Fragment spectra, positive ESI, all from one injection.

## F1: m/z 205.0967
132.0822 6
144.0713 3
146.0259 1
146.0599 15 C9H8NO+ loss of C2H5NO
147.0587 2
159.0921 3
170.0748 2
188.0700 100 C11H10NO2+ loss of NH3
189.0720 17
205.0956 21 precursor
Annotation: [M+H]+ of C11H12N2O2, probably Tryptophan, NC(Cc1c[nH]c2ccccc12)C(=O)O. Confidence 0.82. Observed at 73 s.
Candidates for C11H12N2O2 [M+H]+, with the chance of each: Tryptophan, NC(Cc1c[nH]c2ccccc12)C(=O)O, p=0.82 | not listed, p=0.18

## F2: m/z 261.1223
86.0949 4 C5H12N+
98.0426 5
98.0611 4 C5H8NO+
107.0476 8 C7H7O+
113.0707 5 C5H9N2O+
136.0737 11 C8H10NO+
163.0701 4
202.0649 8
207.1280 5
233.1281 11 C13H17N2O2+ loss of CO
237.9492 3
242.0168 5
245.0847 1
261.1223 100 precursor
Annotation: C14H17N2O3+; most likely C14H16N2O3 as [M+H]+. No structure assigned. Confidence 0.79. Observed at 92 s.
Candidates for C14H16N2O3 [M+H]+, with the chance of each: cyclo(tyrosyl-prolyl), O=C1NC(Cc2ccc(O)cc2)C(=O)N2CCCC12, p=0.33 | O=C1NC(C2CC2)C(=O)NC1Cc1ccc(O)cc1, p=0.07 | not listed, p=0.60

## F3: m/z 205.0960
117.0529 3
132.0804 5 C9H10N+ loss of C2H3NO2
143.0770 3
144.0682 3
145.9941 3
146.0399 3
146.0610 13 C9H8NO+ loss of C2H5NO
159.0883 3
160.0721 6
163.0083 3
165.1308 3
170.0580 11 C11H8NO+ loss of H2O + NH3
178.1266 3
188.0682 100 C11H10NO2+ loss of NH3
189.0738 11
205.0959 18 precursor
Annotation: [M+H]+ of C11H12N2O2, probably Tryptophan, NC(Cc1c[nH]c2ccccc12)C(=O)O. Likely class: Indoles and derivatives. Confidence 0.80. Observed at 56 s.
Candidates for C11H12N2O2 [M+H]+, with the chance of each: Tryptophan, NC(Cc1c[nH]c2ccccc12)C(=O)O, p=0.80 | not listed, p=0.20

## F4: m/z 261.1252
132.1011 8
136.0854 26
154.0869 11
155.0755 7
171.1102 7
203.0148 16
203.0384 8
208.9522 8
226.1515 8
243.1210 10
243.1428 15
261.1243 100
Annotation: Tentative composition C14H17N2O3+. This scan alone may not settle the call. Observed at 59 s.

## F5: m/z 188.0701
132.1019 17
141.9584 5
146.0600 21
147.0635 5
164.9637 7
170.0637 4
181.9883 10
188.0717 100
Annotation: Composition C11H10NO2+; not identified further. Observed at 51 s.

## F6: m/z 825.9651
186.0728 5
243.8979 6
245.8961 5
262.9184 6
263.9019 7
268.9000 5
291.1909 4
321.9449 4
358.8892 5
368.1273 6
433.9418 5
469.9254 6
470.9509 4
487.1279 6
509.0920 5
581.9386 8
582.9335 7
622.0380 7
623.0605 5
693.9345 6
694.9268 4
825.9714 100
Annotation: No annotation. Observed at 53 s.

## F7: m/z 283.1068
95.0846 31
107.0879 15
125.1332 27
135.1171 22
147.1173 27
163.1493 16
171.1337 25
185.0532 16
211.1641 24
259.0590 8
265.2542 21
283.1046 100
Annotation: Tentative composition C14H16N2NaO3+. This ion alone may not settle the call. Observed at 87 s.

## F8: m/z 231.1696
86.0951 49 C5H12N+
118.0929 10
204.1524 9
231.1708 100 precursor
Annotation: Tentative composition C11H23N2O3+. Likely class: Carboxylic acids and derivatives. Confidence 0.62. Observed at 52 s.

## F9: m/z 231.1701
86.0959 36 C5H12N+
87.0891 2
118.0853 2 C5H12NO2+
139.9875 3
185.1592 4
213.1627 2
231.1709 100 precursor
Annotation: [M+H]+ of C11H22N2O3; a weak lead is H-Ile-Val-OH, CCC(C)C(N)C(=O)NC(C(=O)O)C(C)C or something close to it. Likely class: Carboxylic acids and derivatives. Confidence 0.51. Observed at 70 s.
Candidates for C11H22N2O3 [M+H]+, with the chance of each: H-Ile-Val-OH, CCC(C)C(N)C(=O)NC(C(=O)O)C(C)C, p=0.51 | Leucylvaline, CC(C)CC(N)C(=O)NC(C(=O)O)C(C)C, p=0.06 | not listed, p=0.43

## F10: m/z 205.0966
118.0643 1
144.0847 2
146.0609 9 C9H8NO+ loss of C2H5NO
147.0627 1
159.0900 3
160.0974 1
170.0561 4
188.0150 1
188.0706 100 C11H10NO2+ loss of NH3
189.0729 16
190.0757 1
205.0958 20 precursor
Annotation: [M+H]+ of C11H12N2O2, probably Tryptophan, NC(Cc1c[nH]c2ccccc12)C(=O)O. Confidence 0.83. Observed at 83 s.
Candidates for C11H12N2O2 [M+H]+, with the chance of each: Tryptophan, NC(Cc1c[nH]c2ccccc12)C(=O)O, p=0.83 | not listed, p=0.17

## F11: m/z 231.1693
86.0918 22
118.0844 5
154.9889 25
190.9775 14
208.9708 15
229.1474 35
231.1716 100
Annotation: Composition C11H23N2O3+; not identified further. This scan alone may not settle the call. Observed at 50 s.

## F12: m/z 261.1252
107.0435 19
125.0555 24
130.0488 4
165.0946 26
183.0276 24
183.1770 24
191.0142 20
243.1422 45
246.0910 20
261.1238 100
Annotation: Tentative composition C14H17N2O3+. This scan alone may not settle the call. Some main peaks are unassigned, so the spectrum may be mixed. Observed at 58 s.

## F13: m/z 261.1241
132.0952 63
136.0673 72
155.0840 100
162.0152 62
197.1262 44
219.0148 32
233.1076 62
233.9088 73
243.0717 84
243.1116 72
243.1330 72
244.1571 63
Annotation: Tentative composition C14H17N2O3+. This scan alone may not settle the call. Observed at 60 s.

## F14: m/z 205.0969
118.0646 1
144.0806 4 C10H10N+ loss of CH3NO2
146.0594 14 C9H8NO+ loss of C2H5NO
147.0619 2
148.0701 1
159.0925 4 C10H11N2+ tryptophan immonium
170.0583 3
188.0708 100 C11H10NO2+ loss of NH3
189.0718 13
205.0985 27 precursor
Annotation: [M+H]+ of C11H12N2O2, probably Tryptophan, NC(Cc1c[nH]c2ccccc12)C(=O)O. Likely class: Indoles and derivatives. Confidence 0.84. Observed at 78 s.
Candidates for C11H12N2O2 [M+H]+, with the chance of each: Tryptophan, NC(Cc1c[nH]c2ccccc12)C(=O)O, p=0.84 | not listed, p=0.16

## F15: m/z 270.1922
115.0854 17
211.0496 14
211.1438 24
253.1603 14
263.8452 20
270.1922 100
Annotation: Tentative composition C12H24N5O2+. Observed at 85 s.

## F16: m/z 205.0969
82.8665 2
118.0588 3
132.0792 5 C9H10N+ loss of C2H3NO2
142.0690 4
144.0394 3
144.0782 5
146.0603 24 C9H8NO+ loss of C2H5NO
147.0646 3
159.0963 2
160.0755 2
170.0643 6
187.0953 3
188.0710 100 C11H10NO2+ loss of NH3
189.0722 26
205.0985 21 precursor
Annotation: [M+H]+ of C11H12N2O2, probably Tryptophan, NC(Cc1c[nH]c2ccccc12)C(=O)O. This scan alone may not settle the call. Confidence 0.72. Observed at 67 s.
Candidates for C11H12N2O2 [M+H]+, with the chance of each: Tryptophan, NC(Cc1c[nH]c2ccccc12)C(=O)O, p=0.72 | not listed, p=0.28

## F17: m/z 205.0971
118.0612 1
144.0811 5 C10H10N+ loss of CH3NO2
145.0857 1
146.0614 26
147.0636 2
159.0931 7
160.0718 2
160.0907 2
170.0608 4 C11H8NO+ loss of H2O + NH3
188.0704 100 C11H10NO2+ loss of NH3
189.0740 16
205.0953 30 precursor
Annotation: [M+H]+ of C11H12N2O2, probably Tryptophan, NC(Cc1c[nH]c2ccccc12)C(=O)O. Likely class: Indoles and derivatives. This scan alone may not settle the call. Confidence 0.87. Observed at 79 s.
Candidates for C11H12N2O2 [M+H]+, with the chance of each: Tryptophan, NC(Cc1c[nH]c2ccccc12)C(=O)O, p=0.87 | not listed, p=0.13

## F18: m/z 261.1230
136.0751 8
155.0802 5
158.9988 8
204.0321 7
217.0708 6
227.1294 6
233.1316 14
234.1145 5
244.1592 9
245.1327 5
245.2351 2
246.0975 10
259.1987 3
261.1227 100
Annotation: Composition C14H17N2O3+; not identified further. This scan alone may not settle the call. Observed at 91 s.

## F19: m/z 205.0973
132.0793 2
142.0642 3
144.0708 2
146.0622 5
162.9990 2
170.0602 2
187.1289 2
188.0266 2
188.0708 100 C11H10NO2+ loss of NH3
189.0721 10
200.9933 2
205.0996 14
Annotation: [M+H]+ of C11H12N2O2, probably Tryptophan, NC(Cc1c[nH]c2ccccc12)C(=O)O. Likely class: Indoles and derivatives. Confidence 0.77. Observed at 63 s.
Candidates for C11H12N2O2 [M+H]+, with the chance of each: Tryptophan, NC(Cc1c[nH]c2ccccc12)C(=O)O, p=0.77 | not listed, p=0.23

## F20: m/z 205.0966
118.0623 6
132.0806 3
144.0835 6
146.0584 8 C9H8NO+ loss of C2H5NO
147.0689 5
158.0167 3
159.0909 7 C10H11N2+ tryptophan immonium
161.0828 3
170.0709 4
171.0617 3
188.0702 100 C11H10NO2+ loss of NH3
189.0700 17
205.0950 25 precursor
Annotation: [M+H]+ of C11H12N2O2, probably Tryptophan, NC(Cc1c[nH]c2ccccc12)C(=O)O. Confidence 0.82. Observed at 61 s.
Candidates for C11H12N2O2 [M+H]+, with the chance of each: Tryptophan, NC(Cc1c[nH]c2ccccc12)C(=O)O, p=0.82 | not listed, p=0.18

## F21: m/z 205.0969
91.0601 1
117.0698 2
132.0838 1
133.0835 1
141.1116 1
144.0400 2
144.0781 3
146.0605 5 C9H8NO+ loss of C2H5NO
159.0948 5
163.0038 1
170.0612 2
188.0706 100 C11H10NO2+ loss of NH3
189.0234 2
189.0746 17
205.0983 13 precursor
Annotation: C11H13N2O2+; most likely C11H12N2O2 as [M+H]+. No structure assigned. This scan alone may not settle the call. Confidence 0.92. Observed at 66 s.
Candidates for C11H12N2O2 [M+H]+, with the chance of each: Tryptophan, NC(Cc1c[nH]c2ccccc12)C(=O)O, p=0.37 | 2-(1H-indol-3-ylmethylamino)acetic acid, O=C(O)CNCc1c[nH]c2ccccc12, p=0.18 | not listed, p=0.45

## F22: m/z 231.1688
132.1027 48 C6H14NO2+ loss of C5H9NO
146.9763 19
187.9951 7
214.0615 21
231.1709 100 precursor
Annotation: C11H23N2O3+; most likely C11H22N2O3 as [M+H]+. No structure assigned. Likely class: Carboxylic acids and derivatives. This scan alone may not settle the call. Confidence 0.86. Observed at 80 s.
Candidates for C11H22N2O3 [M+H]+, with the chance of each: CCCCNCC(=O)NC(C(=O)O)C(C)C, p=0.27 | Leucylvaline, CC(C)CC(N)C(=O)NC(C(=O)O)C(C)C, p=0.10 | H-Ile-Val-OH, CCC(C)C(N)C(=O)NC(C(=O)O)C(C)C, p=0.06 | Valylleucine, CC(C)CC(NC(=O)C(N)C(C)C)C(=O)O, p=0.03 | not listed, p=0.54

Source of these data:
Organism: Staphylococcus aureus
Acquired on: maXis
Run details: extract: ethyl acetate/methanol 50/50, SPE Oasis HLB; material: bacterial isolate extract; clinical group: atopic dermatitis
Dataset: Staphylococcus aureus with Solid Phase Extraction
